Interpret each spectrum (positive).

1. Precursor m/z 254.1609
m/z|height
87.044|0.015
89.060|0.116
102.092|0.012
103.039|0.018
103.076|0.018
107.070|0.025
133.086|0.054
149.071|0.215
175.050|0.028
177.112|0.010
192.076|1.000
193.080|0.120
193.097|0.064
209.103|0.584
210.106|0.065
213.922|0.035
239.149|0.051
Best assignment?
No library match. No confident formula. Neutral losses: C2H7N to 209.103. Fragments with one fitting formula: 89.060 C4H9O2+. RT 0.7 min.

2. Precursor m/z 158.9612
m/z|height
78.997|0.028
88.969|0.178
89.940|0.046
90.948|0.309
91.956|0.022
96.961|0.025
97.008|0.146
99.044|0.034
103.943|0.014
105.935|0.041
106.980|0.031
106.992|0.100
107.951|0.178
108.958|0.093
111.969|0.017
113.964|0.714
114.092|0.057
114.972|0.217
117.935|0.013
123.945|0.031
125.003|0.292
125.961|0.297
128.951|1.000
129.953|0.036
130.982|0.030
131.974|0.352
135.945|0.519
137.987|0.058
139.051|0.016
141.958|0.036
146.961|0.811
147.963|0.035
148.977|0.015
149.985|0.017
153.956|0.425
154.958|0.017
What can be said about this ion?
Likely inorganic or metal-containing ion. RT 0.7 min.

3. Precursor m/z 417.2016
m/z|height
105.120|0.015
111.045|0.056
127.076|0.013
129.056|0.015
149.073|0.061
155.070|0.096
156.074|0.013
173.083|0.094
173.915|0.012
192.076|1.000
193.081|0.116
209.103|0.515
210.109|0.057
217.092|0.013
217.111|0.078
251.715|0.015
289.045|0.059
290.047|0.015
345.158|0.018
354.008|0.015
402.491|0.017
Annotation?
Best ion formula, uncertain: C18H25N8O4+. Another ion of the same compound would help confirm this. RT 0.7 min.
Peaks:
m/z 289.045 C9H5N8O4+
m/z 209.103 C9H13N4O2+
m/z 192.076 C9H10N3O2+
m/z 149.073 C8H9N2O+
m/z 111.045 C6H7O2+

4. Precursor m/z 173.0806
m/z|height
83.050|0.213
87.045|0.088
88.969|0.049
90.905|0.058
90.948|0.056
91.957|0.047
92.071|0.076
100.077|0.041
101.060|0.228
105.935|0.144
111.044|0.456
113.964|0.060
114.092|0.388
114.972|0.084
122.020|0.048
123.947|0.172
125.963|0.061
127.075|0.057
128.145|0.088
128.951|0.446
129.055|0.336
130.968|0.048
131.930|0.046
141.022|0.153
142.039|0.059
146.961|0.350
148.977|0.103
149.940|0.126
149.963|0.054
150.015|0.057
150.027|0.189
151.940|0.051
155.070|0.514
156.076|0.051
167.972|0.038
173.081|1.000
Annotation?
Composition C8H13O4+; not identified further. May be an in-source fragment. RT 0.7 min.

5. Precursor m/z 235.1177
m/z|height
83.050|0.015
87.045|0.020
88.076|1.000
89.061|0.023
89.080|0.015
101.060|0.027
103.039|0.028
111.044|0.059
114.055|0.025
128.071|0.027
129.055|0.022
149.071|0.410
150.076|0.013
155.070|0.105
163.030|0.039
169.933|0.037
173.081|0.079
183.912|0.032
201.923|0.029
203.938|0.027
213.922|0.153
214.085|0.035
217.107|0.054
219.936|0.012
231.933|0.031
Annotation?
Best ion formula, uncertain: C10H19O6+. Much of the strong signal is not assigned to this ion. RT 0.8 min.

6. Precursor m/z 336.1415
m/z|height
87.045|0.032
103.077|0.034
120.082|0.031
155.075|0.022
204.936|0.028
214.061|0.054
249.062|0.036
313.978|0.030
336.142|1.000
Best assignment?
Best ion formula, uncertain: C16H19N5NaO2+. Another ion of the same compound would help confirm this. RT 0.9 min.
Peaks:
m/z 336.142 C16H19N5NaO2+ (precursor)
m/z 249.062 C13H10N2NaO2+ (C3H9N3 lost)
m/z 120.082 C8H10N+
m/z 103.077 C5H11O2+
m/z 87.045 C4H7O2+

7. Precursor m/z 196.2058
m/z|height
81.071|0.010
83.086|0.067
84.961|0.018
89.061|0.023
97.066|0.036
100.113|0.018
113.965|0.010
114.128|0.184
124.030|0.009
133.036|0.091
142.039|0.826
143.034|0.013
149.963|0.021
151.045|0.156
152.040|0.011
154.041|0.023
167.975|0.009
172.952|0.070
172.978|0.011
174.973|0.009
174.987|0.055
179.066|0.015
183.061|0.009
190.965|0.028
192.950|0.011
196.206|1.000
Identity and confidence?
Composition C13H26N+; not identified further. This scan alone may not settle the call. RT 0.8 min.

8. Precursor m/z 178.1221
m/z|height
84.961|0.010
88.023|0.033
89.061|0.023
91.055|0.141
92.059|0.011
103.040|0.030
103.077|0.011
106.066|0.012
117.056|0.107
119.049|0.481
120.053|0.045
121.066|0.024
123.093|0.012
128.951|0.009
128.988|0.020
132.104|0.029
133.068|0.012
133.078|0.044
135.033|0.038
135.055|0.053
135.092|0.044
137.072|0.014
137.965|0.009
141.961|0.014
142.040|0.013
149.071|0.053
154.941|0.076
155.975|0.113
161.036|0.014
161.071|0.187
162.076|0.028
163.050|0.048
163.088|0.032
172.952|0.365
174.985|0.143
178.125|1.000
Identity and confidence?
Composition C11H16NO+; not identified further. This scan alone may not settle the call. RT 0.7 min.

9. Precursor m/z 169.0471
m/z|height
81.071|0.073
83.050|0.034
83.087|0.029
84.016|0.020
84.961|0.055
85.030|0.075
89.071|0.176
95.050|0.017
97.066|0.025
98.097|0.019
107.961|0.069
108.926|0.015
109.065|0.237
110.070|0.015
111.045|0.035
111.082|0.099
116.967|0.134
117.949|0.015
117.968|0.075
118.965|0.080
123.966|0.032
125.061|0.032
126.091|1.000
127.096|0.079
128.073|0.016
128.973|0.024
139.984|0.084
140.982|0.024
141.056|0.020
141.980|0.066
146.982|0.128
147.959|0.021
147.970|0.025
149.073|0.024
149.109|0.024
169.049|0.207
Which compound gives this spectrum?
Best ion formula, uncertain: C6H10NaO4+. Much of the strong signal is not assigned to this ion. RT 0.9 min.

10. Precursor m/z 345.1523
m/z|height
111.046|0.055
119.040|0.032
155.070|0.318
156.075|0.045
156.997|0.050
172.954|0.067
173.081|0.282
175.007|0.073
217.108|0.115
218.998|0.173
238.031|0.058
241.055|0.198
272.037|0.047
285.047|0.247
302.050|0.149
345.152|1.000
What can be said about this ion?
Composition C14H26NaO8+; not identified further. Another ion of the same compound would help confirm this. RT 0.8 min.

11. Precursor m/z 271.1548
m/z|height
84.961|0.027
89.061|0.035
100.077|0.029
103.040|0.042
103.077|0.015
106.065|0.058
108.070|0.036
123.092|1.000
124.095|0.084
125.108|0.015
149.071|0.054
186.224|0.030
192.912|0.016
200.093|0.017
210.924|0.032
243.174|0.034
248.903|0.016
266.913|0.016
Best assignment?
C15H19N4O+; most likely C15H18N4O as [M+H]+. No structure assigned. Class: Benzene and substituted derivatives. RT 0.9 min.
Possible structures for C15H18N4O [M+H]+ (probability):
0.11 1,3-bis(5-amino-2-methylphenyl)urea, Cc1ccc(N)cc1NC(=O)Nc1cc(N)ccc1C
0.11 1,3-bis(3-amino-4-methylphenyl)urea, Cc1ccc(NC(=O)Nc2ccc(C)c(N)c2)cc1N
0.06 1,3-bis(3-amino-2-methylphenyl)urea, Cc1c(N)cccc1NC(=O)Nc1cccc(N)c1C
0.04 1-(3-amino-4-methylphenyl)-3-(5-amino-2-methylphenyl)urea, Cc1ccc(NC(=O)Nc2cc(N)ccc2C)cc1N
0.68 none of these
Peaks:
m/z 149.071 C8H9N2O+
m/z 123.092 C7H11N2+
m/z 106.065 C7H8N+

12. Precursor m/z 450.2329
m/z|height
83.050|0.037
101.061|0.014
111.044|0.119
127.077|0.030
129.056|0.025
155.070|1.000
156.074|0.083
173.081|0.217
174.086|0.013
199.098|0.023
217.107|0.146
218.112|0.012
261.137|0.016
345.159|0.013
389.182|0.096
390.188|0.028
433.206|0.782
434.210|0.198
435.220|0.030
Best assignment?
Likely 1,4,7,14,17,20-hexaoxacyclohexacosane-8,13,21,26-tetrone, O=C1CCCCC(=O)OCCOCCOC(=O)CCCCC(=O)OCCOCCO1 (C20H32O10, [M+NH4]+). Class: Carboxylic acids and derivatives. RT 0.7 min.
Possible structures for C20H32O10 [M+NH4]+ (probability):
0.74 1,4,7,14,17,20-hexaoxacyclohexacosane-8,13,21,26-tetrone, O=C1CCCCC(=O)OCCOCCOC(=O)CCCCC(=O)OCCOCCO1
0.26 none of these
Peaks:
m/z 433.206 C20H33O10+ (NH3 lost)
m/z 389.182 C18H29O9+ (C2H7NO lost)
m/z 217.107 C10H17O5+
m/z 173.081 C8H13O4+
m/z 111.044 C6H7O2+

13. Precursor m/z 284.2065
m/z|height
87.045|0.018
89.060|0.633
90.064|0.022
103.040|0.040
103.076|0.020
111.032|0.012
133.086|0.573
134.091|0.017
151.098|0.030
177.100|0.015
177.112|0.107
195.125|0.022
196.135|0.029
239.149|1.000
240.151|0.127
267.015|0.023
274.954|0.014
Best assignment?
[M+NH4]+ of C12H26O6; best candidate, uncertain: 3,6,9,12,15-Pentaoxaheptadecan-1-ol, CCOCCOCCOCCOCCOCCO. Class: Organooxygen compounds. RT 0.8 min.
Possible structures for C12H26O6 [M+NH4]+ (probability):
0.55 3,6,9,12,15-Pentaoxaheptadecan-1-ol, CCOCCOCCOCCOCCOCCO
0.45 none of these
Peaks:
m/z 239.149 C10H23O6+ (C2H7N lost)
m/z 89.060 C4H9O2+

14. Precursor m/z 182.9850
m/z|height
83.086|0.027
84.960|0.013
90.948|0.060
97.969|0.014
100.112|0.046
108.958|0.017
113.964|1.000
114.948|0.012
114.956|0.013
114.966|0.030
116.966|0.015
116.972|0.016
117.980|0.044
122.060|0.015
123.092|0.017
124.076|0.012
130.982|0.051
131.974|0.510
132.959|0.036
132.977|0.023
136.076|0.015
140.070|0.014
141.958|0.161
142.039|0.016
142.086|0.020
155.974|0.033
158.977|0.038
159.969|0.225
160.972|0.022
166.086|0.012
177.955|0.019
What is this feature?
Likely inorganic or metal-containing ion. RT 0.7 min.

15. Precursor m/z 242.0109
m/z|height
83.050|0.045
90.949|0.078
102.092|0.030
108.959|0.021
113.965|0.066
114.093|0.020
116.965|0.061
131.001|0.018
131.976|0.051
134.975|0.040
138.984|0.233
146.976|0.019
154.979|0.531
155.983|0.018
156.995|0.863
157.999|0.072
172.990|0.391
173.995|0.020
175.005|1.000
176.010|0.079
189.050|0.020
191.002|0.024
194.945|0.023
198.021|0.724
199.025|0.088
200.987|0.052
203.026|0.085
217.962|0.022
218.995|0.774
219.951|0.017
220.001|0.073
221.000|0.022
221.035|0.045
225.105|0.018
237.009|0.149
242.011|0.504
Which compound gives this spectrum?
Reads as iron adduct ion (FeC8H12NO4+). RT 0.9 min.

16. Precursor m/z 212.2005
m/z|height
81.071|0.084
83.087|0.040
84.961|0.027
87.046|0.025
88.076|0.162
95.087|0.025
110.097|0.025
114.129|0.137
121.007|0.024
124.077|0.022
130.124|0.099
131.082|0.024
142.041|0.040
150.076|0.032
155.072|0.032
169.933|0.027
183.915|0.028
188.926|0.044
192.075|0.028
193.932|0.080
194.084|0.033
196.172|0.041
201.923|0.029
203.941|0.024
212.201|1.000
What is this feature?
C13H26NO+; most likely C13H25NO as [M+H]+. No structure assigned. RT 0.8 min.
Peaks:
m/z 212.201 C13H26NO+ (precursor)
m/z 196.172 C12H22NO+ (CH4 lost)
m/z 130.124 C7H16NO+ (C6H10 lost)
m/z 114.129 C7H16N+ (C6H10O lost)
m/z 110.097 C7H12N+
m/z 95.087 C7H11+
m/z 88.076 C4H10NO+
m/z 83.087 C6H11+
m/z 81.071 C6H9+

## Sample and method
Species: Homo sapiens
Acquired on: Q Exactive
Study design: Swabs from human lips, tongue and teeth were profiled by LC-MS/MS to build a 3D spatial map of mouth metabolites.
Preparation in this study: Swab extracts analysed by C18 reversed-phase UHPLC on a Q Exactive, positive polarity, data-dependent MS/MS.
Material: mouth swab
Method: C18 RP-UHPLC, Q Exactive, positive mode
Project: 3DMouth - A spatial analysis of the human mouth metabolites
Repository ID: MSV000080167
